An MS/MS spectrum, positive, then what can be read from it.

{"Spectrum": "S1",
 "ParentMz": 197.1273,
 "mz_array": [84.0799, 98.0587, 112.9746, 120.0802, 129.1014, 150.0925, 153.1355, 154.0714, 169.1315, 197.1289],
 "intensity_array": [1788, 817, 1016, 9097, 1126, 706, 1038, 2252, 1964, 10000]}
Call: Composition C10H17N2O2+; not identified further. A better scan would help confirm this. Estimated probability 0.93. RT 43 s.
Annotated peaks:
  197.1289 = C10H17N2O2+ (precursor)
  169.1315 = C9H17N2O+ (loss of CO)
  150.0925 = C9H12NO+ (loss of CH5NO)
  129.1014 = C6H13N2O+ (loss of C4H4O)
  120.0802 = C8H10N+ (loss of C2H7NO2)
  98.0587 = C5H8NO+ (loss of C5H9NO)
  84.0799 = C5H10N+ (loss of C5H7NO2)

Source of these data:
Instrument: maXis 4G
Run type: blank
Study: AMG Bloom Attack
Keywords: bacteria, cultures, bloom
MassIVE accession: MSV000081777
